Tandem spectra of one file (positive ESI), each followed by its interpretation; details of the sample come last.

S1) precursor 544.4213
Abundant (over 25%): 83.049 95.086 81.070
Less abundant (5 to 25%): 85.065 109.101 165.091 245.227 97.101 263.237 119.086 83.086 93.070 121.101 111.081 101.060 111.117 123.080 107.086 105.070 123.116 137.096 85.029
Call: Ranked ion formulas (unconfirmed): C30H58NO7+ 0.87. Under C30H58NO7+: peaks explained: 263.237 C18H31O+, 245.227 C18H29+, 165.091 C10H13O2+, 137.096 C9H13O+, 123.116 C9H15+, 123.080 C8H11O+, 121.101 C9H13+, 119.086 C9H11+, 111.117 C8H15+, 111.081 C7H11O+, 109.101 C8H13+, 107.086 C8H11+, 105.070 C8H9+, 101.060 C5H9O2+, 97.101 C7H13+, 95.086 C7H11+, 93.070 C7H9+, 85.065 C5H9O+, 85.029 C4H5O2+, 83.086 C6H11+, 83.049 C5H7O+, 81.070 C6H9+. RT 729 s.

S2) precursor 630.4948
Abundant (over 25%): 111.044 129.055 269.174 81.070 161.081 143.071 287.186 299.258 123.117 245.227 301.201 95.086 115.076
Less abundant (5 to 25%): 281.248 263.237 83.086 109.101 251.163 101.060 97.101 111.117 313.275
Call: Best ion formula, uncertain: C35H68NO8+. Estimated probability 0.64. RT 769 s.
Peak formulas, by exact mass: 301.201 C16H29O5+; 299.258 C18H35O3+; 287.186 C15H27O5+; 281.248 C18H33O2+; 269.174 C15H25O4+; 263.237 C18H31O+; 251.163 C15H23O3+; 245.227 C18H29+; 161.081 C7H13O4+; 143.071 C7H11O3+; 129.055 C6H9O3+; 123.117 C9H15+; 115.076 C6H11O2+; 111.117 C8H15+; 111.044 C6H7O2+; 109.101 C8H13+; 101.060 C5H9O2+; 97.101 C7H13+; 95.086 C7H11+; 83.086 C6H11+; 81.070 C6H9+
Chance of each structure for C35H64O8 [M+NH4]+: Annopentocin A, CCCCCCCCCCCCC(O)C(O)CCC(O)C1CCC(CC(O)CCCCCC(O)CC2=CC(C)OC2=O)O1 (18%); Annomuricin B, CCCCCCCCCCCCC(O)C1CCC(C(O)CCCC(O)C(O)CCCCCC(O)CC2=CC(C)OC2=O)O1 (9%); CCCCCCCCCCCCC(O)C1CCC(C(O)CCCCC(O)CCCCCC(O)CC2=CC(C)(O)OC2=O)O1 (4%); other (69%)

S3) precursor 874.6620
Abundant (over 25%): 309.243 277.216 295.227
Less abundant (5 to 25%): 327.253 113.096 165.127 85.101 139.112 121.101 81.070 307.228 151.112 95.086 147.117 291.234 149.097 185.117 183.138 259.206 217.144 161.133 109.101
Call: Low-mass fragments fit 165.127 C11H17O+, 161.133 C12H17+, 151.112 C10H15O+, 147.117 C11H15+, 139.112 C9H15O+, 121.101 C9H13+, 113.096 C7H13O+, 109.101 C8H13+, 95.086 C7H11+, 85.101 C6H13+, 81.070 C6H9+. RT 732 s.

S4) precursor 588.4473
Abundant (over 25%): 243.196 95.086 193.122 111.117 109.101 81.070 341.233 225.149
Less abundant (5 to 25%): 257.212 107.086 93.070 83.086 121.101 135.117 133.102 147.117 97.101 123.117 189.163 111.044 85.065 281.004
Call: Best ion formula, uncertain: C32H62NO8+. Estimated probability 0.57. RT 713 s.
Peak formulas, by exact mass: 341.233 C19H33O5+; 257.212 C15H29O3+; 243.196 C14H27O3+; 225.149 C13H21O3+; 193.122 C12H17O2+; 189.163 C14H21+; 147.117 C11H15+; 135.117 C10H15+; 133.102 C10H13+; 123.117 C9H15+; 121.101 C9H13+; 111.117 C8H15+; 111.044 C6H7O2+; 109.101 C8H13+; 107.086 C8H11+; 97.101 C7H13+; 95.086 C7H11+; 93.070 C7H9+; 85.065 C5H9O+; 83.086 C6H11+; 81.070 C6H9+

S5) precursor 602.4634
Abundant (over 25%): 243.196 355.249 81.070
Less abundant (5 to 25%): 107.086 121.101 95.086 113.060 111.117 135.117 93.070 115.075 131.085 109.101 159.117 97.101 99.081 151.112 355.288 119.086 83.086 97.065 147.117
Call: Best ion formula, uncertain: C33H64NO8+. Estimated probability 0.57. RT 723 s.
Peak formulas, by exact mass: 355.249 C20H35O5+; 243.196 C14H27O3+; 159.117 C12H15+; 151.112 C10H15O+; 147.117 C11H15+; 135.117 C10H15+; 131.085 C10H11+; 121.101 C9H13+; 119.086 C9H11+; 115.075 C6H11O2+; 113.060 C6H9O2+; 111.117 C8H15+; 109.101 C8H13+; 107.086 C8H11+; 99.081 C6H11O+; 97.101 C7H13+; 97.065 C6H9O+; 95.086 C7H11+; 93.070 C7H9+; 83.086 C6H11+; 81.070 C6H9+
Chance of each structure for C33H60O8 [M+NH4]+: PM-Toxin A, CCCCCC(O)CC(=O)CCCCCC(O)CC(=O)CCCCCC(O)CC(=O)CCCCCC(O)CC(C)=O (13%); other (87%)

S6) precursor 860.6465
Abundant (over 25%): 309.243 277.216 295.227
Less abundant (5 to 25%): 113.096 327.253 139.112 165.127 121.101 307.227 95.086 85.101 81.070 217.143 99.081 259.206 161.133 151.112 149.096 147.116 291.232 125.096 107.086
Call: Low-mass fragments fit 165.127 C11H17O+, 161.133 C12H17+, 151.112 C10H15O+, 149.096 C10H13O+, 139.112 C9H15O+, 125.096 C8H13O+, 121.101 C9H13+, 113.096 C7H13O+, 107.086 C8H11+, 99.081 C6H11O+, 95.086 C7H11+, 85.101 C6H13+, 81.070 C6H9+. RT 724 s.

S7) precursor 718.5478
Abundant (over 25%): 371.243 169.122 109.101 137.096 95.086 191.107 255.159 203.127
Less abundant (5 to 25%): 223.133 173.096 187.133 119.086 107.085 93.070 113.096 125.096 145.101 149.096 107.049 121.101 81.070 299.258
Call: Ranked ion formulas (unconfirmed): C39H76NO10+ 0.79. Under C39H76NO10+: fragments: 371.243 C20H35O6+, 299.258 C18H35O3+, 255.159 C14H23O4+, 223.133 C13H19O3+, 203.127 C10H19O4+, 191.107 C12H15O2+, 187.133 C10H19O3+, 173.096 C12H13O+, 169.122 C10H17O2+, 149.096 C10H13O+, 145.101 C11H13+, 137.096 C9H13O+, 125.096 C8H13O+, 121.101 C9H13+, 119.086 C9H11+, 113.096 C7H13O+, 109.101 C8H13+, 107.085 C8H11+, 107.049 C7H7O+, 95.086 C7H11+, 93.070 C7H9+, 81.070 C6H9+. RT 726 s.

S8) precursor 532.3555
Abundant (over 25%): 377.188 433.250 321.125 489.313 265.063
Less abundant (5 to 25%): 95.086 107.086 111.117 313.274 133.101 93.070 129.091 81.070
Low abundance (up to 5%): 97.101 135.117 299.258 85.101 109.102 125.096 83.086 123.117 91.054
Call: Ranked ion formulas (unconfirmed): C31H51NO4P+ 0.28. Low-mass fragments fit 133.101 C10H13+, 129.091 C7H13O2+, 111.117 C8H15+, 107.086 C8H11+, 95.086 C7H11+, 93.070 C7H9+, 81.070 C6H9+. RT 720 s.

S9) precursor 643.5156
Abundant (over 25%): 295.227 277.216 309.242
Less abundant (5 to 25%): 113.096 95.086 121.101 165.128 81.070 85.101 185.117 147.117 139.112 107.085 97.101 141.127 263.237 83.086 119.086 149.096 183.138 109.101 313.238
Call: Ranked ion formulas (unconfirmed): C37H71O8+ 0.82. The first would be C37H70O8 as [M+H]+. Under C37H71O8+: fragments: 313.238 C18H33O4+, 309.242 C19H33O3+, 295.227 C18H31O3+, 277.216 C18H29O2+, 263.237 C18H31O+, 185.117 C10H17O3+, 183.138 C11H19O2+, 165.128 C11H17O+, 149.096 C10H13O+, 147.117 C11H15+, 141.127 C9H17O+, 139.112 C9H15O+, 121.101 C9H13+, 119.086 C9H11+, 113.096 C7H13O+, 109.101 C8H13+, 107.085 C8H11+, 97.101 C7H13+, 95.086 C7H11+, 85.101 C6H13+, 83.086 C6H11+, 81.070 C6H9+. RT 722 s.

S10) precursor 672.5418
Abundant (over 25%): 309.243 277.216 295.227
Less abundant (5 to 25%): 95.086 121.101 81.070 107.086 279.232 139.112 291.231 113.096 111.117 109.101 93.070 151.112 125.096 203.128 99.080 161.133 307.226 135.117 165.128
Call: Ranked ion formulas (unconfirmed): C38H74NO8+ 0.88. The first would be C38H73NO8 as [M+H]+. Under C38H74NO8+: assigned ions: 309.243 C19H33O3+, 295.227 C18H31O3+, 291.231 C19H31O2+, 279.232 C18H31O2+, 277.216 C18H29O2+, 203.128 C10H19O4+, 165.128 C11H17O+, 161.133 C12H17+, 151.112 C10H15O+, 139.112 C9H15O+, 135.117 C10H15+, 125.096 C8H13O+, 121.101 C9H13+, 113.096 C7H13O+, 111.117 C8H15+, 109.101 C8H13+, 107.086 C8H11+, 99.080 C6H11O+, 95.086 C7H11+, 93.070 C7H9+, 81.070 C6H9+. RT 733 s.

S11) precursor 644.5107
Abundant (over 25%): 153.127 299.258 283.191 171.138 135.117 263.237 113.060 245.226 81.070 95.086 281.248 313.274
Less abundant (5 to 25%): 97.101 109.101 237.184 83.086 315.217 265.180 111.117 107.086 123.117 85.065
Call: Best ion formula, uncertain: C36H70NO8+. Estimated probability 0.57. RT 783 s.
Peak formulas, by exact mass: 315.217 C17H31O5+; 313.274 C19H37O3+; 299.258 C18H35O3+; 283.191 C16H27O4+; 281.248 C18H33O2+; 265.180 C16H25O3+; 263.237 C18H31O+; 245.226 C18H29+; 237.184 C15H25O2+; 171.138 C10H19O2+; 153.127 C10H17O+; 135.117 C10H15+; 123.117 C9H15+; 113.060 C6H9O2+; 111.117 C8H15+; 109.101 C8H13+; 107.086 C8H11+; 97.101 C7H13+; 95.086 C7H11+; 85.065 C5H9O+; 83.086 C6H11+; 81.070 C6H9+

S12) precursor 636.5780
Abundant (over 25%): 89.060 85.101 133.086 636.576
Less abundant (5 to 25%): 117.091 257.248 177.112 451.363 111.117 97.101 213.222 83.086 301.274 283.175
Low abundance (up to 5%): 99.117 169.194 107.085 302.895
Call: Tentatively CCCCCCCCCCCCCCCCCCOCCOCCOCCOCCOCCOCCOCCCCCC or a related isomer (C36H74O7, [M+NH4]+). Class: Organooxygen compounds. Estimated probability 0.52. RT 754 s.
Peak formulas, by exact mass: 636.576 precursor; 451.363 C24H51O7+ (loss of C12H27N); 301.274 C18H37O3+; 283.175 C12H27O7+; 257.248 C16H33O2+; 213.222 C14H29O+; 117.091 C6H13O2+; 111.117 C8H15+; 99.117 C7H15+; 97.101 C7H13+; 85.101 C6H13+; 83.086 C6H11+
Chance of each structure for C36H74O7 [M+NH4]+: CCCCCCCCCCCCOCCOCCOCCOCCOCCOCCOCCCCCCCCCCCC (30%); CCCCCCCCCCCCCCCCCCOCCOCCOCCOCCOCCOCCOCCCCCC (3%); other (67%)

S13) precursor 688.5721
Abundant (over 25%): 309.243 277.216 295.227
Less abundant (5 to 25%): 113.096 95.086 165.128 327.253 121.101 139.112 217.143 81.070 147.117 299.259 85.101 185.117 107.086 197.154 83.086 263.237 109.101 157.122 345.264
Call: Ranked ion formulas (unconfirmed): C39H78NO8+ 0.88. Under C39H78NO8+: assigned ions: 345.264 C19H37O5+, 327.253 C19H35O4+, 309.243 C19H33O3+, 295.227 C18H31O3+, 277.216 C18H29O2+, 263.237 C18H31O+, 217.143 C11H21O4+, 197.154 C12H21O2+, 185.117 C10H17O3+, 165.128 C11H17O+, 157.122 C9H17O2+, 147.117 C11H15+, 139.112 C9H15O+, 121.101 C9H13+, 113.096 C7H13O+, 109.101 C8H13+, 107.086 C8H11+, 95.086 C7H11+, 85.101 C6H13+, 83.086 C6H11+, 81.070 C6H9+. RT 730 s.

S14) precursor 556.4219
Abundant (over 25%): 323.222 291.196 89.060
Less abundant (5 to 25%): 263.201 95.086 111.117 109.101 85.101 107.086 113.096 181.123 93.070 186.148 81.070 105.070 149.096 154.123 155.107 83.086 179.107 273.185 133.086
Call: Best ion formula, uncertain: C31H58NO7+. This ion alone may not settle the call. Estimated probability 0.57. RT 708 s.
Peak formulas, by exact mass: 323.222 C19H31O4+; 291.196 C18H27O3+; 273.185 C18H25O2+; 263.201 C17H27O2+; 186.148 C10H20NO2+; 181.123 C11H17O2+; 179.107 C11H15O2+; 155.107 C9H15O2+; 154.123 C9H16NO+; 149.096 C10H13O+; 113.096 C7H13O+; 111.117 C8H15+; 109.101 C8H13+; 107.086 C8H11+; 105.070 C8H9+; 95.086 C7H11+; 93.070 C7H9+; 85.101 C6H13+; 83.086 C6H11+; 81.070 C6H9+

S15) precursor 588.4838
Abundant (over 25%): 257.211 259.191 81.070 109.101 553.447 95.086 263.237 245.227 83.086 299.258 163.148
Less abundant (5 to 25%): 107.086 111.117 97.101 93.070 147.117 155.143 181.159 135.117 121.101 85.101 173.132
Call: Best ion formula, uncertain: C33H66NO7+. Estimated probability 0.54. RT 724 s.
Peak formulas, by exact mass: 553.447 C33H61O6+ (loss of H2O + NH3); 299.258 C18H35O3+; 263.237 C18H31O+; 259.191 C14H27O4+; 257.211 C15H29O3+; 245.227 C18H29+; 181.159 C12H21O+; 173.132 C13H17+; 163.148 C12H19+; 155.143 C10H19O+; 147.117 C11H15+; 135.117 C10H15+; 121.101 C9H13+; 111.117 C8H15+; 109.101 C8H13+; 107.086 C8H11+; 97.101 C7H13+; 95.086 C7H11+; 93.070 C7H9+; 85.101 C6H13+; 83.086 C6H11+; 81.070 C6H9+

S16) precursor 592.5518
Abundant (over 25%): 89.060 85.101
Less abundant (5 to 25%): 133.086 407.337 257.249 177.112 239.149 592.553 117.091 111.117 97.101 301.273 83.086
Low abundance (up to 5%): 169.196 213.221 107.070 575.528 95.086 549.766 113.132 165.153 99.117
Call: Ion C34H74NO6+, likely [M+NH4]+ of C34H70O6; structure open. Estimated probability 0.72. RT 779 s.
Peak formulas, by exact mass: 592.553 precursor; 407.337 C22H47O6+ (loss of C12H27N); 301.273 C18H37O3+; 239.149 C10H23O6+; 169.196 C12H25+; 117.091 C6H13O2+; 111.117 C8H15+; 97.101 C7H13+; 85.101 C6H13+; 83.086 C6H11+
Chance of each structure for C34H70O6 [M+NH4]+: CCCCCCCCCCCCOCCOCCOCCOCCOCCOCCCCCCCCCCCC (49%); other (51%)

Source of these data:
Source given for the study: environmental samples
Acquired on: Q Exactive
Preparation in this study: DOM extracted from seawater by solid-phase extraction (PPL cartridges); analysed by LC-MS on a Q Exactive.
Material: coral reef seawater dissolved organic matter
Extract: solid-phase extraction (PPL)
Method: Q Exactive LC-MS
Setting: coral reef
Study: DOM - Curacao Coral Reef
Repository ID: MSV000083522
